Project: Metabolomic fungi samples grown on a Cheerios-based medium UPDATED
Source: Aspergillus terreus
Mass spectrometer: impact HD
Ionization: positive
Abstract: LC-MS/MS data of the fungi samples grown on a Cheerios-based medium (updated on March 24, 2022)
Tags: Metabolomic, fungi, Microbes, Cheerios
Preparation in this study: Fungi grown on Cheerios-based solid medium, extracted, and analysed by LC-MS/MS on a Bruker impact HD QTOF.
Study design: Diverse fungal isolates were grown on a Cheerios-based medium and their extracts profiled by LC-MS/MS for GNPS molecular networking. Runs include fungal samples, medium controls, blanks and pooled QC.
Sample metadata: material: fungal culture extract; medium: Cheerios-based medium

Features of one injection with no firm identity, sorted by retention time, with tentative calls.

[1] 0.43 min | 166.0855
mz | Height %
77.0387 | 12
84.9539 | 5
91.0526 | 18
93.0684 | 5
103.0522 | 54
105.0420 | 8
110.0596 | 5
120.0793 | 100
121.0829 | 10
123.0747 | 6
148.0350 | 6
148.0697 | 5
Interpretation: Tentatively Phenylalanine, NC(Cc1ccccc1)C(=O)O (C9H11NO2, [M+H]+). This scan alone may not settle the call.
Peak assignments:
  m/z 77.0387 C6H5+
  m/z 91.0526 C7H7+
  m/z 93.0684 C7H9+
  m/z 110.0596 C6H8NO+
  m/z 120.0793 C8H10N+
Chance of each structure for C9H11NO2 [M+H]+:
  Phenylalanine, NC(Cc1ccccc1)C(=O)O 0.54
  other 0.46

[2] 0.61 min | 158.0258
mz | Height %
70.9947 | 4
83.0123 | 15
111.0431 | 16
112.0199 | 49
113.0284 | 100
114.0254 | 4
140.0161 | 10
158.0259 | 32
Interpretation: [M+H]+ of C6H7NO2S, probably Cc1ncsc1CC(=O)O.
Peak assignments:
  m/z 70.9947 C3H3S+
  m/z 83.0123 C4H3O2+
  m/z 111.0431 C6H7O2+
  m/z 112.0199 C5H6NS+
  m/z 140.0161 C6H6NOS+
  m/z 158.0259 C6H8NO2S+ (precursor)
Chance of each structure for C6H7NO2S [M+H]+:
  Cc1ncsc1CC(=O)O 0.73
  other 0.27

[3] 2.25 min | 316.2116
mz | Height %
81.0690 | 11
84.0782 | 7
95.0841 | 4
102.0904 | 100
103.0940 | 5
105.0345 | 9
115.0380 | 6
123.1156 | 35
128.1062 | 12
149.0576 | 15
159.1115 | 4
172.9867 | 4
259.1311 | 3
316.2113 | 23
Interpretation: Ion C16H30NO5+, likely [M+H]+ of C16H29NO5; structure open. Likely class: Fatty Acyls.
Peak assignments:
  m/z 81.0690 C6H9+
  m/z 102.0904 C5H12NO+
  m/z 115.0380 C5H7O3+
  m/z 123.1156 C9H15+
  m/z 128.1062 C7H14NO+
  m/z 316.2113 C16H30NO5+ (precursor)
Chance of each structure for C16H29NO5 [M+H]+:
  COC(=O)CCC(=O)OCCN1C(C)(C)CC(O)CC1(C)C 0.11
  CC1(C)CC(OC(=O)CCCC(=O)O)CC(C)(C)N1CCO (in silico) 0.03
  COC(=O)CCC(=O)OC1CC(C)(C)N(CCO)C(C)(C)C1 (in silico) 0.03
  other 0.83

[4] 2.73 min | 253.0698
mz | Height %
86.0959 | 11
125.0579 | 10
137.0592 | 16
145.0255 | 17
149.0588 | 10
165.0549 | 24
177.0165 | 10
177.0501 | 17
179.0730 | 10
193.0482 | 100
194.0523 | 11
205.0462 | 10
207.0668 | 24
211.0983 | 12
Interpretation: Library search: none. No formula scored well. Precursor loses C2H4O2 to 193.0482.

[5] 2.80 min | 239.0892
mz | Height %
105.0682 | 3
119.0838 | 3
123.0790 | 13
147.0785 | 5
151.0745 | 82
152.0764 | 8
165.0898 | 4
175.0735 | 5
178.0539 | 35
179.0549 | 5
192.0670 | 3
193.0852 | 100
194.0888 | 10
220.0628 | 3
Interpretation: Ion C12H15O5+, likely [M+H]+ of C12H14O5; structure open.
Peak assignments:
  m/z 123.0790 C8H11O+
  m/z 151.0745 C9H11O2+
  m/z 165.0898 C10H13O2+
  m/z 175.0735 C11H11O2+
  m/z 193.0852 C11H13O3+

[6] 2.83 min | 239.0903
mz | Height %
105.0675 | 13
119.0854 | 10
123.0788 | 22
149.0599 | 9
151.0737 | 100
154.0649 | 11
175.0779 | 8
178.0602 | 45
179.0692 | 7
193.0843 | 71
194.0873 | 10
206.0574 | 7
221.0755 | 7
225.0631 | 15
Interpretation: [M+H]+ of C12H14O5; a weak lead is 46-dimethylcurvulinic acid, CC(=O)c1c(O)c(C)c(O)c(C)c1CC(=O)O or something close to it.
Peak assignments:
  m/z 119.0854 C9H11+
  m/z 123.0788 C8H11O+
  m/z 149.0599 C9H9O2+
  m/z 151.0737 C9H11O2+
  m/z 179.0692 C10H11O3+
  m/z 193.0843 C11H13O3+
Chance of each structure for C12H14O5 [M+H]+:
  46-dimethylcurvulinic acid, CC(=O)c1c(O)c(C)c(O)c(C)c1CC(=O)O 0.43
  other 0.57

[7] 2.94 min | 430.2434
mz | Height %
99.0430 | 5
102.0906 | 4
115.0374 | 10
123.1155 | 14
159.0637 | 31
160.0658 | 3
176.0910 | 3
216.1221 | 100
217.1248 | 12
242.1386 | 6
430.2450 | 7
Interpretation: [M+H]+ of C21H35NO8, probably COC(=O)CCC(=O)OCCN1C(C)(C)CC(OC(=O)CCC(=O)OC)CC1(C)C. Likely class: Carboxylic acids and derivatives.
Peak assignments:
  m/z 99.0430 C5H7O2+
  m/z 102.0906 C5H12NO+
  m/z 115.0374 C5H7O3+
  m/z 123.1155 C9H15+
  m/z 159.0637 C7H11O4+
  m/z 216.1221 C10H18NO4+
  m/z 242.1386 C12H20NO4+
  m/z 430.2450 C21H36NO8+ (precursor)
Chance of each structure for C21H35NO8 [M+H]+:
  COC(=O)CCC(=O)OCCN1C(C)(C)CC(OC(=O)CCC(=O)OC)CC1(C)C 0.78
  other 0.22

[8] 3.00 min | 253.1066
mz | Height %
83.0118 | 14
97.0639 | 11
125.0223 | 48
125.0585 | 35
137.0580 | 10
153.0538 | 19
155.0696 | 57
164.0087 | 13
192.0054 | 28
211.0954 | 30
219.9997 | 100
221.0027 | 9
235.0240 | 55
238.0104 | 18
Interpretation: Ion C13H17O5+, likely [M+H]+ of C13H16O5; structure open.
Peak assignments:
  m/z 83.0118 C4H3O2+
  m/z 97.0639 C6H9O+
  m/z 125.0223 C6H5O3+
  m/z 125.0585 C7H9O2+
  m/z 137.0580 C8H9O2+
  m/z 153.0538 C8H9O3+
  m/z 155.0696 C8H11O3+
  m/z 211.0954 C11H15O4+

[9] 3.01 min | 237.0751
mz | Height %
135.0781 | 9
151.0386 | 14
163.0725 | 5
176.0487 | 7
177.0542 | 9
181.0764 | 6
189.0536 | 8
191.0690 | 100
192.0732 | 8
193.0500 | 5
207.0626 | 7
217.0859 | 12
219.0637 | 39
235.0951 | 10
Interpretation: Ion C12H13O5+, likely [M+H]+ of C12H12O5; structure open.
Peak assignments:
  m/z 151.0386 C8H7O3+
  m/z 177.0542 C10H9O3+
  m/z 189.0536 C11H9O3+
  m/z 191.0690 C11H11O3+
  m/z 193.0500 C10H9O4+
  m/z 219.0637 C12H11O4+
Chance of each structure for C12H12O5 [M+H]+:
  Radicinin, CC=Cc1cc2c(c(=O)o1)C(=O)C(O)C(C)O2 0.25
  Tubakialactone A, COc1cc(O)c2c(=O)oc(CO)c(C)c2c1 0.11
  2-(7-methoxy-4-oxo-2,3-dihydrochromen-3-yl)acetic acid, COc1ccc2c(c1)OCC(CC(=O)O)C2=O 0.05
  other 0.59

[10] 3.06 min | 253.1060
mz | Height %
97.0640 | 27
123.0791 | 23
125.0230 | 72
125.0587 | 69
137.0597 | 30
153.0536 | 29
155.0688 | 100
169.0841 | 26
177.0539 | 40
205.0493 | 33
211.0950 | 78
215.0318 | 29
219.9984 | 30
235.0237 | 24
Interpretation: Ion C13H17O5+, likely [M+H]+ of C13H16O5; structure open.
Peak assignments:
  m/z 97.0640 C6H9O+
  m/z 123.0791 C8H11O+
  m/z 125.0230 C6H5O3+
  m/z 125.0587 C7H9O2+
  m/z 137.0597 C8H9O2+
  m/z 153.0536 C8H9O3+
  m/z 155.0688 C8H11O3+
  m/z 169.0841 C9H13O3+
  m/z 177.0539 C10H9O3+
  m/z 205.0493 C11H9O4+
  m/z 211.0950 C11H15O4+

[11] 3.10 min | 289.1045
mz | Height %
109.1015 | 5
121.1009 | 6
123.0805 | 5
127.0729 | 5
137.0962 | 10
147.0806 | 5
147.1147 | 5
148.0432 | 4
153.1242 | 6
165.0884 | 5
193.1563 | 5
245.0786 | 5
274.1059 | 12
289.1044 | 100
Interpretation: Ion formula probably C14H18NaO5+.
Peak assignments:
  m/z 109.1015 C8H13+
  m/z 121.1009 C9H13+
  m/z 123.0805 C8H11O+
  m/z 127.0729 C5H12NaO2+
  m/z 137.0962 C9H13O+
  m/z 147.0806 C10H11O+
  m/z 165.0884 C8H14NaO2+
  m/z 289.1044 C14H18NaO5+ (precursor)

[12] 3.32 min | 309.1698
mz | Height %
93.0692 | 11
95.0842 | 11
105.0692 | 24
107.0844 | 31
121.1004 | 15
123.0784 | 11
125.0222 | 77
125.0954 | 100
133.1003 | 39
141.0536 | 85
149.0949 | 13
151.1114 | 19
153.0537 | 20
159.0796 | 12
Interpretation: Ion C17H25O5+, likely [M+H]+ of C17H24O5; structure open.
Peak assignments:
  m/z 93.0692 C7H9+
  m/z 95.0842 C7H11+
  m/z 105.0692 C8H9+
  m/z 107.0844 C8H11+
  m/z 121.1004 C9H13+
  m/z 125.0222 C6H5O3+
  m/z 125.0954 C8H13O+
  m/z 133.1003 C10H13+
  m/z 141.0536 C7H9O3+
  m/z 149.0949 C10H13O+
  m/z 151.1114 C10H15O+
  m/z 153.0537 C8H9O3+
  m/z 159.0796 C11H11O+

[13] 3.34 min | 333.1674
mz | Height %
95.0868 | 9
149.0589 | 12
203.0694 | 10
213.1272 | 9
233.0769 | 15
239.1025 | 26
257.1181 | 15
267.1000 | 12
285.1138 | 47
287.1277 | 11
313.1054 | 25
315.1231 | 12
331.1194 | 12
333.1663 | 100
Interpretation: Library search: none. No formula scored well.

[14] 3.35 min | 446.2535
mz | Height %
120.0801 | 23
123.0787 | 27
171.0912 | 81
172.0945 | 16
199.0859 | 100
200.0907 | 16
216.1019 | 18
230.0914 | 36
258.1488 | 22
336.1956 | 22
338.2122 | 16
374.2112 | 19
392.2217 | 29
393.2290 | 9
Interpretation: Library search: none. No formula scored well. Precursor loses 3 H2O to 392.2217. Small ions: 120.0801 C8H10N+. Commonly read as 120.0801 (phenylalanine immonium), though other structures fit.

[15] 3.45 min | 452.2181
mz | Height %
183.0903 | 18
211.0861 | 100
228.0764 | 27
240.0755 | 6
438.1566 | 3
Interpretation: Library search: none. Formula candidates: C25H30N3O5+ (score 0.47, explains 94%).

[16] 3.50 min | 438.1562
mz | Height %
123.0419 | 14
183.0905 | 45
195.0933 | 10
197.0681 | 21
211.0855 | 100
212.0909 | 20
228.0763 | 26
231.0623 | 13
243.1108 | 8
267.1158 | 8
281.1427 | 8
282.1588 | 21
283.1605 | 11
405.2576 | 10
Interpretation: Ion formula probably C25H20N5O3+. Likely class: Diazanaphthalenes.
Peak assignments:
  m/z 123.0419 C5H5N3O+•
  m/z 183.0905 C12H11N2+
  m/z 197.0681 C10H7N5+•
  m/z 211.0855 C13H11N2O+
  m/z 228.0763 C12H10N3O2+
  m/z 231.0623 C11H9N3O3+•
  m/z 267.1158 C21H15+

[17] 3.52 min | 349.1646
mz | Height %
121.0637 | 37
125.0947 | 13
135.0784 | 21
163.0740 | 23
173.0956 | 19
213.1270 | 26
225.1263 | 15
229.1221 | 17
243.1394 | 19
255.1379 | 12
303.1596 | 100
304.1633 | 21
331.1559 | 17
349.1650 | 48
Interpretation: Ion C19H25O6+, likely [M+H]+ of C19H24O6; structure open.
Peak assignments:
  m/z 121.0637 C8H9O+
  m/z 125.0947 C8H13O+
  m/z 163.0740 C10H11O2+
  m/z 173.0956 C12H13O+
  m/z 213.1270 C15H17O+
  m/z 225.1263 C16H17O+
  m/z 229.1221 C15H17O2+
  m/z 255.1379 C17H19O2+
  m/z 303.1596 C18H23O4+
  m/z 349.1650 C19H25O6+ (precursor)

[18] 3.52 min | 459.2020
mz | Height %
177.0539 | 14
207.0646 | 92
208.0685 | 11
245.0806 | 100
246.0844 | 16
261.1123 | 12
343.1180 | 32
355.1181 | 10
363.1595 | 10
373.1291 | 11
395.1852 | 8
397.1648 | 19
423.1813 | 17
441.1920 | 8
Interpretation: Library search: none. Formula candidates: C26H27N4O4+ (score 0.45, explains 93%). Precursor loses 2 H2O to 423.1813.

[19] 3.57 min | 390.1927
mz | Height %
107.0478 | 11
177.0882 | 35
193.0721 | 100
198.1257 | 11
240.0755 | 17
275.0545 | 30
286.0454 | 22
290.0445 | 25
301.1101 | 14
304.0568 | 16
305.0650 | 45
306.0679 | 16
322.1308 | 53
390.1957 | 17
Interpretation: Tentatively Roquefortine C, C=CC(C)(C)C12CC3C(O)=NC(=Cc4cnc[nH]4)C(=O)N3C1Nc1ccccc12 (C22H23N5O2, [M+H]+). Likely class: Indoles and derivatives.
Peak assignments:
  m/z 107.0478 C7H7O+
  m/z 177.0882 C9H11N3O+•
  m/z 193.0721 C8H9N4O2+
  m/z 198.1257 C14H16N+
  m/z 240.0755 C13H10N3O2+
  m/z 301.1101 C20H15NO2+•
Chance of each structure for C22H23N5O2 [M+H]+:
  Roquefortine C, C=CC(C)(C)C12CC3C(O)=NC(=Cc4cnc[nH]4)C(=O)N3C1Nc1ccccc12 0.68
  other 0.32

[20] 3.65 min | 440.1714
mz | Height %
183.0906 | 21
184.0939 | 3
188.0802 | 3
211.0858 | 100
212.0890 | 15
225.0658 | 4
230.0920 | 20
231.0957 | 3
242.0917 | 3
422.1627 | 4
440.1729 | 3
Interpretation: Ion C25H22N5O3+, likely [M+H]+ of C25H21N5O3; structure open. Likely class: Diazanaphthalenes.
Peak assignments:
  m/z 183.0906 C12H11N2+
  m/z 211.0858 C13H11N2O+
  m/z 230.0920 C12H12N3O2+
  m/z 422.1627 C25H20N5O2+
  m/z 440.1729 C25H22N5O3+ (precursor)

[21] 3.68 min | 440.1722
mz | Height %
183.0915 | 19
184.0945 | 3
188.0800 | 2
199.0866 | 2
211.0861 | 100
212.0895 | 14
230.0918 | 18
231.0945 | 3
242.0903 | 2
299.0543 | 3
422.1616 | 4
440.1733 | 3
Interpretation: Ion C25H22N5O3+, likely [M+H]+ of C25H21N5O3; structure open. Likely class: Diazanaphthalenes.
Peak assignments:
  m/z 183.0915 C12H11N2+
  m/z 211.0861 C13H11N2O+
  m/z 230.0918 C12H12N3O2+
  m/z 440.1733 C25H22N5O3+ (precursor)

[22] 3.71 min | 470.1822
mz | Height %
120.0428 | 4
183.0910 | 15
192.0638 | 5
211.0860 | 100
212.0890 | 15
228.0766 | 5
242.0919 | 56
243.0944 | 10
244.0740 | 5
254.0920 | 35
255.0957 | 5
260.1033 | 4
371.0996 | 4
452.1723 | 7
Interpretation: Ion C26H24N5O4+, likely [M+H]+ of C26H23N5O4; structure open. Likely class: Diazanaphthalenes.
Peak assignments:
  m/z 183.0910 C12H11N2+
  m/z 192.0638 C10H10NO3+
  m/z 211.0860 C13H11N2O+
  m/z 228.0766 C12H10N3O2+
  m/z 242.0919 C13H12N3O2+
  m/z 244.0740 C17H10NO+
  m/z 254.0920 C14H12N3O2+
  m/z 371.0996 C22H15N2O4+
  m/z 452.1723 C26H22N5O3+
Chance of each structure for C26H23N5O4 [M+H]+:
  Fumiquinazoline K, CN1C(=O)C2CC3(O)c4ccccc4N4C(=O)C5(CC5)N(CC1c1nc5ccccc5c(=O)n12)C43 0.23
  C=C1c2nc3ccccc3c(=O)n2C(CC2(O)c3ccccc3N3C(=O)C4(CC4)NC32)C(=O)N1C (in silico) 0.03
  other 0.74

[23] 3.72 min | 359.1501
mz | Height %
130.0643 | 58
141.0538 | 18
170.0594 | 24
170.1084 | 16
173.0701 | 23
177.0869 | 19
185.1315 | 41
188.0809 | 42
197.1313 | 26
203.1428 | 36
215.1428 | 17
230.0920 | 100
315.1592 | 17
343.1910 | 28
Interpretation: Ion formula probably C21H19N4O2+. Likely class: Diazanaphthalenes.
Peak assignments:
  m/z 130.0643 C9H8N+
  m/z 141.0538 C5H7N3O2+•
  m/z 170.0594 C11H8NO+
  m/z 170.1084 C13H14+•
  m/z 173.0701 C10H9N2O+
  m/z 188.0809 C10H10N3O+
  m/z 230.0920 C12H12N3O2+
  m/z 315.1592 C20H19N4+
Chance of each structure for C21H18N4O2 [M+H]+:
  Cc1ccc2nc3n(c(=O)c2c1)C(Cc1c[nH]c2ccccc12)C(=O)NC3 0.38
  Fumiquinazoline F, CC1N=C(O)C(Cc2c[nH]c3ccccc23)n2c1nc1ccccc1c2=O 0.05
  other 0.57

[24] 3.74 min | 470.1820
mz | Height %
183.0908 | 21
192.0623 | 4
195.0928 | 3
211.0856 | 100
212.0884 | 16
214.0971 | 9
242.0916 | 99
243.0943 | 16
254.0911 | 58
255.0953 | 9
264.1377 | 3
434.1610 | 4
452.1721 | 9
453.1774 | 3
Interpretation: Ion C26H24N5O4+, likely [M+H]+ of C26H23N5O4; structure open. Likely class: Diazanaphthalenes.
Peak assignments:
  m/z 183.0908 C12H11N2+
  m/z 211.0856 C13H11N2O+
  m/z 214.0971 C12H12N3O+
  m/z 242.0916 C13H12N3O2+
  m/z 254.0911 C14H12N3O2+
  m/z 452.1721 C26H22N5O3+
Chance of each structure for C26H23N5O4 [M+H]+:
  Fumiquinazoline K, CN1C(=O)C2CC3(O)c4ccccc4N4C(=O)C5(CC5)N(CC1c1nc5ccccc5c(=O)n12)C43 0.24
  C=C1c2nc3ccccc3c(=O)n2C(CC2(O)c3ccccc3N3C(=O)C4(CC4)NC32)C(=O)N1C (in silico) 0.03
  other 0.73

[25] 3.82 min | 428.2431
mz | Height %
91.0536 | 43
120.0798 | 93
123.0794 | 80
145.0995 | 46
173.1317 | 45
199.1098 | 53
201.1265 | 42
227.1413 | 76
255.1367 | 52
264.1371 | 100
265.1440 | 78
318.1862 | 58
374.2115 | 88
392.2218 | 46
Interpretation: Ion C25H34NO5+, likely [M+H]+ of C25H33NO5; structure open.
Peak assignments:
  m/z 91.0536 C7H7+
  m/z 120.0798 C8H10N+
  m/z 123.0794 C8H11O+
  m/z 145.0995 C11H13+
  m/z 173.1317 C13H17+
  m/z 199.1098 C14H15O+
  m/z 201.1265 C14H17O+
  m/z 227.1413 C16H19O+
  m/z 255.1367 C17H19O2+
  m/z 264.1371 C18H18NO+
  m/z 265.1440 C15H21O4+
  m/z 318.1862 C22H24NO+
  m/z 374.2115 C25H28NO2+
  m/z 392.2218 C25H30NO3+
Chance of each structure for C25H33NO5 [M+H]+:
  Cytochalasin Z15, CC(=O)C(O)C(C)CC=CC1C(O)C(C)=C(C)C2C(Cc3ccccc3)NC(=O)C12O 0.31
  Cytochalasin Z13, CC1=C(C)C2C(Cc3ccccc3)NC(=O)C2(O)C(C=CCC(C)C(=O)C(C)O)C1O 0.08
  Cytochalasin Z11, C=C1C(C)C2C(Cc3ccccc3)NC(=O)C2(O)C(C=CCC(C)C(=O)C(C)O)C1O 0.04
  other 0.57

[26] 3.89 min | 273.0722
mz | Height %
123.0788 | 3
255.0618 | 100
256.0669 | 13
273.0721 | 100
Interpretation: Ion formula probably C13H14NaO5+. This scan alone may not settle the call.
Peak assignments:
  m/z 255.0618 C13H12NaO4+
  m/z 273.0721 C13H14NaO5+ (precursor)

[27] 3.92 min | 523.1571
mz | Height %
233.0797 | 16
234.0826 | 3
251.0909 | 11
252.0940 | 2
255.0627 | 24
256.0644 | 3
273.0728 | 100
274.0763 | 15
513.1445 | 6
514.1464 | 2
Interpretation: [2M+Na]+ of C13H14O5, probably Citrinin, CC1=C2C(=COC(C)C2C)C(=O)C(C(=O)O)=C1O. Likely class: Benzopyrans. This ion alone may not settle the call.
Peak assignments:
  m/z 233.0797 C13H13O4+
  m/z 251.0909 C13H15O5+

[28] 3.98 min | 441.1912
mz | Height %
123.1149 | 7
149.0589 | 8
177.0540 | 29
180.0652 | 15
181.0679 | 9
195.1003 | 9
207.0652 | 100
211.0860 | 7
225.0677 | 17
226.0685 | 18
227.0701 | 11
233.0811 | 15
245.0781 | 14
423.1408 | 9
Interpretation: Ion C25H29O7+, likely [M+H]+ of C25H28O7; structure open. This scan alone may not settle the call.
Peak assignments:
  m/z 149.0589 C9H9O2+
  m/z 177.0540 C10H9O3+
  m/z 195.1003 C11H15O3+
  m/z 207.0652 C11H11O4+
  m/z 227.0701 C14H11O3+
  m/z 233.0811 C13H13O4+
  m/z 245.0781 C14H13O4+
Chance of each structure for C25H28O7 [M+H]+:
  COc1c(C)c2c(c(O)c1CC=C(C)CCC(=O)Oc1ccc(C(C)O)cc1)C(=O)OC2 0.16
  other 0.84

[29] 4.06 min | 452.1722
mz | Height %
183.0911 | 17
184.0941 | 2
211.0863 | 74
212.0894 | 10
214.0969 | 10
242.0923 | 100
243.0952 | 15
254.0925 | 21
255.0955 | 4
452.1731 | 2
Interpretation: Ion formula probably C26H22N5O3+. This ion alone may not settle the call.
Peak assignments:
  m/z 183.0911 C12H11N2+
  m/z 211.0863 C13H11N2O+
  m/z 214.0969 C12H12N3O+
  m/z 242.0923 C13H12N3O2+
  m/z 254.0925 C14H12N3O2+
  m/z 452.1731 C26H22N5O3+ (precursor)
